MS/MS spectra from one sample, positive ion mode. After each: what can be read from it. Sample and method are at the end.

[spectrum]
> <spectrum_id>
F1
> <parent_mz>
317.1355
79.0609 11.5
91.0629 12.9
103.0552 20.0 C8H7+
105.0729 9.0
107.0534 18.1
107.0861 12.6 C8H11+
109.0658 13.0 C7H9O+
120.0847 8.8
121.0646 10.1 C8H9O+
123.0500 68.5
132.0642 8.7
137.0645 19.8
147.0811 14.6 C10H11O+
147.1180 10.8 C11H15+
149.0599 28.3 C9H9O2+
160.0542 12.1
161.0598 11.6 C10H9O2+
162.0549 10.6
163.0753 14.3 C10H11O2+
175.0767 100.0 C11H11O2+
176.0786 22.1
179.0756 9.5
180.0827 10.9
220.0330 11.8
238.0383 33.0
240.0477 9.3
247.0912 9.9
300.1545 9.2
-> Best ion formula, uncertain: C18H21O5+. RT 196 s.
Possible structures for C18H20O5 [M+H]+ (probability): 0.22 C=C(C)C1Oc2cc(O)c(C(C)=O)cc2C1OC(=O)C(C)=CC; 0.78 none of these

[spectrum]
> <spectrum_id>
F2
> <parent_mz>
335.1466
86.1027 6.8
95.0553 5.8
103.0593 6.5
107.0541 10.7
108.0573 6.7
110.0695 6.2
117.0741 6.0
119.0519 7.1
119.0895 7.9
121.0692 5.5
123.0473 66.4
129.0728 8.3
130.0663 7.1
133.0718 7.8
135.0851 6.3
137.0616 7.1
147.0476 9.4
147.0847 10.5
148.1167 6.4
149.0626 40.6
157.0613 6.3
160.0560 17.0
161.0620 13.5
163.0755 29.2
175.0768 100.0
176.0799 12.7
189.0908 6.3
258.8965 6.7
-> Likely formula C18H22O6 ([M+H]+, ion C18H23O6+). Some main peaks are unassigned, so the spectrum may be mixed. RT 196 s.

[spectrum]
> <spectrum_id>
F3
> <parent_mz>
495.2921
100.0773 13.3
110.0728 11.2
112.1165 26.0
116.0763 11.8
120.0817 13.2 C8H10N+
123.0470 14.3
129.1396 12.3 C7H17N2+
146.0383 11.5
147.1135 16.0 C6H15N2O2+
152.0811 14.4 C7H10N3O+
155.1198 42.6
159.0939 10.9
171.1489 12.0 C9H19N2O+
189.1030 10.8 C11H13N2O+
225.0967 18.1
229.1989 23.7
251.0687 31.0
265.0857 87.1 C17H13O3+
266.0900 35.3
268.0947 12.7 C14H12N4O2+•
311.1762 18.0 C19H23N2O2+
350.1798 12.2 C25H22N2+•
466.2675 26.0 C27H36N3O4+
467.2667 12.0 C26H35N4O4+
478.2657 16.0
479.2889 11.0
493.2748 40.3
495.2952 100.0 precursor
-> Likely formula C28H38N4O4 ([M+H]+, ion C28H39N4O4+). This scan alone may not settle the call. RT 196 s.

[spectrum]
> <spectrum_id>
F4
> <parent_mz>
493.2752
120.0831 13.9
129.1401 24.8
136.0807 11.7
149.1076 10.2 C9H13N2+
155.1181 32.4 C8H15N2O+
171.1489 9.0 C9H19N2O+
180.1029 9.3 C10H14NO2+
188.0765 10.3
191.0882 9.9
212.1760 30.9 C11H22N3O+
213.0906 11.8 C14H13O2+
214.1244 13.5 C14H16NO+
224.1022 8.9 C10H14N3O3+
229.0479 10.4 C11H7N3O3+•
229.2009 28.9 C11H25N4O+
251.0696 54.2 C16H11O3+
253.0854 9.9 C16H13O3+
255.1190 8.9 C20H15+
265.0854 100.0 C17H13O3+
266.0909 14.6
279.1283 14.5
292.0822 10.0
314.1164 9.5 C16H16N3O4+
319.1157 9.1
322.1429 10.9
466.2674 15.7 C27H36N3O4+
478.2676 16.0
493.2808 84.7 precursor
-> Likely formula C28H36N4O4 ([M+H]+, ion C28H37N4O4+). This scan alone may not settle the call. RT 197 s.
Possible structures for C28H36N4O4 [M+H]+ (probability): 0.28 O=C1C2c3cc(ccc3OC2c2ccc(O)cc2)C2CC(O)=NCCCN1CCCCNCCCN2; 0.10 O=C1CC2NCCCNCCCCN(CCCN1)C(=O)C=Cc1ccc(O)c(c1)Oc1ccc2cc1; 0.09 O=C1CC2NCCCNCCCCN(CCCN1)C(=O)C1c3c(cccc32)OC1c1ccc(O)cc1; 0.05 O=C1CC2NCCCCNCCCN(CCCN1)C(=O)C1c3cc2ccc3OC1c1ccc(O)cc1; 0.48 none of these

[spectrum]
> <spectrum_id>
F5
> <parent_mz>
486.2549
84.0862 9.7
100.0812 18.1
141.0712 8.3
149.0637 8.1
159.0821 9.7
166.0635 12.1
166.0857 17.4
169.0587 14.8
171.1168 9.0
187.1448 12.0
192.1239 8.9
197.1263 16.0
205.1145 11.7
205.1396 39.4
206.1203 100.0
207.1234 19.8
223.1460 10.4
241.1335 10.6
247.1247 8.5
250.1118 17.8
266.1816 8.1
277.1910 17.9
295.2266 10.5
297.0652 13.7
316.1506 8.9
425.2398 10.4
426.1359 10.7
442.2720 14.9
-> By mass alone: 171.1168 C13H15+, 141.0712 C11H9+. No confident formula. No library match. RT 199 s.

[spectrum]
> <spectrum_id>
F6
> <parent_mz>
431.2133
110.0754 4.8
117.0363 6.2
123.0451 7.6 C7H7O2+
137.0600 4.2 C8H9O2+
144.0441 4.4 C9H6NO+
144.0895 5.0
145.0314 37.3
146.0357 10.6
149.0622 25.2
177.0555 100.0 C10H9O3+
178.0588 7.1
209.0906 4.1
231.0804 4.1 C17H11O+
279.0384 4.1
-> Best ion formula, uncertain: C23H31N2O6+. This scan alone may not settle the call. RT 199 s.

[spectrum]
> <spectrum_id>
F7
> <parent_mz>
258.2049
81.0759 6.9
82.0714 6.0
91.0621 7.3
95.0911 8.7
96.0937 5.2
105.0736 8.2
107.0515 7.1
107.0889 5.8
109.1036 6.3
110.1024 10.3
119.0893 6.5
121.1026 9.7
123.1206 7.6
124.1219 5.9
128.0036 5.4
131.0530 5.2
147.1190 5.9
162.0598 5.6
208.9641 5.2
209.0857 7.4
220.0660 5.2
222.1862 87.8 C14H24NO+
223.1889 17.7
234.9533 7.6
236.9298 6.0
240.1955 100.0 C14H26NO2+
241.1963 5.9
242.2039 7.0
-> Likely formula C14H27NO3 ([M+H]+, ion C14H28NO3+). RT 200 s.
Possible structures for C14H27NO3 [M+H]+ (probability): 0.12 CC1NC(CCCCCCCC(=O)O)CCC1O; 0.88 none of these

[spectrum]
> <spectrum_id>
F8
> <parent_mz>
639.3190
116.0747 16.4
212.1281 13.2 C11H18NO3+
217.1197 84.1 C9H17N2O4+
228.1016 19.5 C14H14NO2+
230.1414 16.2 C14H18N2O+•
233.1669 24.0 C14H21N2O+
264.1225 81.4 C14H18NO4+
282.1284 46.1
311.1742 100.0
312.1772 28.7
323.1682 21.3
341.1832 80.2
342.1902 31.5
351.1647 14.1
359.1964 78.5 C20H27N2O4+
360.1974 23.9
369.1822 38.0 C21H25N2O4+
377.2113 17.6
387.1897 53.9
395.2139 18.0 C15H31N4O8+
440.2176 61.2
442.2292 22.7 C18H36NO11+
452.2185 23.5
470.2299 51.5
471.2282 16.4 C17H35N4O11+
488.2385 23.5 C25H34N3O7+
555.2821 18.1
585.2868 14.1 C27H43N3O11+•
-> Likely formula C30H46N4O11 ([M+H]+, ion C30H47N4O11+). RT 202 s.
Possible structures for C30H46N4O11 [M+H]+ (probability): 0.15 CC(C)CC(NC(=O)C(Cc1ccccc1)NCC(=O)C(O)C(O)C(O)CO)C(=O)NC(C(=O)N1CCCC1C(=O)O)C(C)O (in silico); 0.85 none of these

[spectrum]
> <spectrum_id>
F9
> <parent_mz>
605.3352
116.0740 22.9
187.1465 24.3
200.0904 18.7 C7H12N4O3+•
215.1402 33.1 C10H19N2O3+
218.1022 28.9 C9H16NO5+
229.1529 70.1
236.1137 28.3 C9H18NO6+
251.1380 26.1 C13H19N2O3+
261.1232 15.2 C14H17N2O3+
265.1521 35.7 C9H21N4O5+
269.1473 35.5
279.1331 54.5 C14H19N2O4+
293.1494 50.0 C15H21N2O4+
295.1621 63.1 C10H23N4O6+
296.1677 14.7
297.1427 33.4
313.1746 100.0
314.1777 15.5
323.1591 68.4
324.1613 23.3
331.1846 69.7
341.1682 81.6 C11H25N4O8+
342.1708 14.5
349.1948 20.7 C15H29N2O7+
359.1808 37.3 C16H27N2O7+
406.2315 22.3
436.2358 22.5
472.2610 16.5
-> Likely formula C27H48N4O11 ([M+H]+, ion C27H49N4O11+). Likely class: Carboxylic acids and derivatives. RT 203 s.

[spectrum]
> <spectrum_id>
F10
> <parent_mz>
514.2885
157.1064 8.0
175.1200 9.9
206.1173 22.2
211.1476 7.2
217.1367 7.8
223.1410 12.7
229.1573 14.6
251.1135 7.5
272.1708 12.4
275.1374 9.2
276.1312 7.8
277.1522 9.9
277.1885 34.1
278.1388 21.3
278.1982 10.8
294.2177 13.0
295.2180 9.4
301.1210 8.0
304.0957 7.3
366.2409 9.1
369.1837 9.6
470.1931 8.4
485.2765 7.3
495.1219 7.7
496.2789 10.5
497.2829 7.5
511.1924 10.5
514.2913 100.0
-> Mass differences fit H2O to 496.2789. Formula candidates: C28H40N3O6+ 0.36. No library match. RT 204 s.

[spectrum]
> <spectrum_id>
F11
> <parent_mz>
542.2662
86.1031 14.7
112.1161 12.8
129.1426 17.4
136.0403 18.7 C7H6NO2+
140.0711 11.2 C7H10NO2+
151.0763 13.4 C9H11O2+
152.0746 14.8
182.0816 12.8 C9H12NO3+
184.0611 24.9 C8H10NO4+
187.1459 43.0
191.0714 100.0 C11H11O3+
192.0744 13.7
200.0934 30.2 C9H14NO4+
212.1281 14.1 C11H18NO3+
218.1052 20.2 C12H14N2O2+•
221.1280 30.6 C12H17N2O2+
236.1166 23.7 C12H16N2O3+•
253.1532 15.7
265.1550 64.4 C14H21N2O3+
269.1523 32.8
279.1702 22.1 C15H23N2O3+
293.1520 21.6
295.1631 11.8
303.1700 12.6 C17H23N2O3+
313.1786 30.2
319.2004 17.2 C18H27N2O3+
331.1823 14.7 C22H23N2O+
377.2531 20.4 C19H37O7+
-> Likely formula C25H39N3O10 ([M+H]+, ion C25H40N3O10+). RT 206 s.
Possible structures for C25H39N3O10 [M+H]+ (probability): 0.11 CC(C)CC(NC(=O)C(NCC(=O)C(O)C(O)C(O)CO)C(C)O)C(=O)NC(Cc1ccccc1)C(=O)O (in silico); 0.07 CCC(C)C(NC(=O)C(NCC(=O)C(O)C(O)C(O)CO)C(C)O)C(=O)NC(Cc1ccccc1)C(=O)O (in silico); 0.82 none of these

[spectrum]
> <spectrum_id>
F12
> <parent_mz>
472.2767
107.0544 11.5
137.0623 22.8
205.1339 15.4 C12H17N2O+
206.1182 84.8 C12H16NO2+
207.1223 11.1
220.1313 6.8
223.1457 6.3 C12H19N2O2+
235.1435 20.4 C13H19N2O2+
236.1292 100.0 C13H18NO3+
237.1326 15.8
253.1517 4.2
276.2090 4.6
277.1914 14.0 C16H25N2O2+
294.2159 5.2
306.2154 7.9
307.2038 10.5
324.2302 4.0
455.2517 5.6 C26H35N2O5+
472.2788 17.7 precursor
-> Best ion formula, uncertain: C26H38N3O5+. RT 210 s.
Possible structures for C26H37N3O5 [M+H]+ (probability): 0.07 COc1cc(CCC(=O)NCCCN(CCCCN)C(=O)CCc2ccc(O)cc2)ccc1O (in silico); 0.03 COc1cc(CCC(=O)NCCCCNCCCNC(=O)CCc2ccc(O)cc2)ccc1O (in silico); 0.90 none of these

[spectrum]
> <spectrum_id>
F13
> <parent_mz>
500.2714
84.0873 14.2
107.0539 7.8
112.1147 5.4
116.0740 13.9
130.0888 38.3
130.1261 10.0
132.0691 16.9 C8H8N2+•
152.1212 6.3
205.1312 13.0
206.1194 100.0 C12H16NO2+
207.1185 12.4 C16H15+
211.1129 6.5 C15H15O+
213.1195 5.9
220.0978 5.9 C12H14NO3+
229.1525 6.2
245.1513 11.9 C11H21N2O4+
255.0995 9.2 C11H15N2O5+
277.1918 14.6 C16H25N2O2+
301.1194 6.4 C16H17N2O4+
323.0966 5.3
334.2167 9.5 C23H28NO+
351.0821 10.2
356.1413 6.5
372.0776 6.2
381.1498 6.0
387.1496 5.4
458.1955 5.1
500.2775 12.4 precursor
-> Best ion formula, uncertain: C27H38N3O6+. RT 210 s.
Possible structures for C27H37N3O6 [M+H]+ (probability): 0.16 O=C(CO)NCCCCN(CCCNC(=O)CCc1ccc(O)cc1)C(=O)CCc1ccc(O)cc1 (in silico); 0.84 none of these

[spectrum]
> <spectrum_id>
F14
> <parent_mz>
591.3185
116.0744 28.7
173.1272 24.9
177.0627 10.0 C4H9N4O4+
186.0767 8.9 C8H12NO4+
201.1264 9.8
204.0884 23.8 C8H14NO5+
222.0932 9.1 C15H12NO+
229.1550 36.8 C11H21N2O3+
251.1382 53.3 C13H19N2O3+
252.1437 11.3
263.1382 10.9 C14H19N2O3+
269.1535 8.2 C18H21O2+
279.1329 75.4 C14H19N2O4+
281.1472 70.5 C9H21N4O6+
282.1512 19.0
297.1401 9.4
299.1570 100.0
300.1608 13.0
309.1455 49.0 C15H21N2O5+
317.1698 79.5 C14H25N2O6+
318.1756 10.3
327.1518 79.5 C10H23N4O8+
328.1596 14.5 C12H26NO9+
335.1780 10.5
345.1645 32.9
392.2151 8.2
422.2276 12.0
458.2389 8.3 C22H36NO9+
-> Likely formula C26H46N4O11 ([M+H]+, ion C26H47N4O11+). RT 211 s.

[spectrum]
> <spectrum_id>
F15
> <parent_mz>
380.2141
86.1012 15.5
101.0740 23.3
110.0765 5.8
119.0571 4.0
120.0857 18.2
126.1308 7.6
129.1361 4.5
133.1034 4.9
136.0402 4.2 C7H6NO2+
142.1242 18.3
143.1250 7.2
169.1325 7.6 C9H17N2O+
187.1448 100.0 C9H19N2O2+
188.1482 8.8
202.1162 4.1
250.1260 5.9
259.1586 4.2
296.1741 5.2
317.0892 4.5
339.1281 4.3
339.2090 5.9
341.1938 6.0
-> Likely formula C19H29N3O5 ([M+H]+, ion C19H30N3O5+). This scan alone may not settle the call. RT 211 s.
Possible structures for C19H29N3O5 [M+H]+ (probability): 0.14 Thr-Leu-Phe, CC(C)CC(NC(=O)C(N)C(C)O)C(=O)NC(Cc1ccccc1)C(=O)O; 0.07 Leu-Thr-Phe, CC(C)CC(N)C(=O)NC(C(=O)NC(Cc1ccccc1)C(=O)O)C(C)O; 0.07 Thr-Ile-Phe, CCC(C)C(NC(=O)C(N)C(C)O)C(=O)NC(Cc1ccccc1)C(=O)O; 0.05 Leu-Phe-Thr, CC(C)CC(N)C(=O)NC(Cc1ccccc1)C(=O)NC(C(=O)O)C(C)O; 0.67 none of these

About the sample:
Species: Mus musculus
MS platform: maXis 4G
Material: feces
Time: time point 2
Extract: methanol-water (7:3)
Treatment: vehicle
Project: Bile acids gavage experiment
